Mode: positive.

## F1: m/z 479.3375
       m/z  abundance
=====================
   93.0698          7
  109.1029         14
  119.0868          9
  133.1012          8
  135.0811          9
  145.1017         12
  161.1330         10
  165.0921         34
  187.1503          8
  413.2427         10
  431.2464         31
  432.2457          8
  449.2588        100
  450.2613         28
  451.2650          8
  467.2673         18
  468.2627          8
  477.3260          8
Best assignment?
Small ions: 161.1330 C12H17+, 145.1017 C11H13+, 133.1012 C10H13+, 119.0868 C9H11+, 93.0698 C7H9+. No confident formula. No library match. Retention 385 s.

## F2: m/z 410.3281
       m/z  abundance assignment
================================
  109.1025          9   C8H13+
  121.1017         10   C9H13+
  135.1179         17  C10H15+
  147.1169         15  C11H15+
  161.1340         13  C12H17+
  163.1486         14  C12H19+
  175.1499         10  C13H19+
  195.1395         11 C12H19O2+
  215.1809         13  C16H23+
  221.1542         10 C14H21O2+
  247.1697         16
  261.1866          9
  275.2010          9
  337.2536         16
  339.2691         12 C24H35O+
  355.2643         22
  357.2794        100 C24H37O2+
  358.2840         30
Identity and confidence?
Likely ChenoDeoxyCholic acid, CC(CCC(=O)O)C1CCC2C3C(O)CC4CC(O)CCC4(C)C3CCC12C or a close isomer (C24H40O4, [M+NH4]+). Class: Steroids and steroid derivatives. Retention 393 s.
Candidates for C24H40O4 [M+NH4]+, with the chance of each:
  Deoxycholic acid, CC(CCC(=O)O)C1CCC2C3CCC4CC(O)CCC4(C)C3CC(O)C12C (0.30)
  ChenoDeoxyCholic acid, CC(CCC(=O)O)C1CCC2C3C(O)CC4CC(O)CCC4(C)C3CCC12C (0.09)
  Hyodeoxycholic acid, CC(CCC(=O)O)C1CCC2C3CC(O)C4CC(O)CCC4(C)C3CCC12C (0.09)
  CC(CCC(=O)O)C1CCC2C3CCC4CC(O)CCC4(C)C3C(O)CC12C (0.05)
  something else (0.47)

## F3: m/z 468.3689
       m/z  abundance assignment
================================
  133.1014          5  C10H13+
  145.1010          7
  147.1193          6
  159.1185          7  C12H15+
  161.1341          5  C12H17+
  187.1489          5  C14H19+
  189.1651          6  C14H21+
  199.1508          4
  201.1662         10  C15H21+
  213.1645          4  C16H21+
  215.1816          5  C16H23+
  227.1827          7
  255.2108          5
  287.2010          6
  395.2962          9
  397.3109        100 C27H41O2+
  398.3157         32
  415.3215         12 C27H43O3+
Annotation?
Likely trihydroxycholestanoic acid, CC(CCCC(C)C1CCC2C3C(O)CC4CC(O)CCC4(C)C3CC(O)C12C)C(=O)O (C27H46O5, [M+NH4]+). Class: Steroids and steroid derivatives. Retention 396 s.
Candidates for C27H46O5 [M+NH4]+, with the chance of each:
  trihydroxycholestanoic acid, CC(CCCC(C)C1CCC2C3C(O)CC4CC(O)CCC4(C)C3CC(O)C12C)C(=O)O (0.76)
  CC(CCCC(C)C1CC(O)C2C3C(O)CC4CC(O)CCC4(C)C3CCC12C)C(=O)O (0.03)
  something else (0.21)

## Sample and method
Source given for the study: food metagenome
Mass spectrometer: maXis
Preparation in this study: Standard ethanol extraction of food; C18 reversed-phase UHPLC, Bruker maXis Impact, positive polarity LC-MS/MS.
Sample metadata: method: C18 RP-UHPLC, positive polarity, maXis Impact; material: food; extract: ethanol
Project: GFOP - Food - Plate9 complex
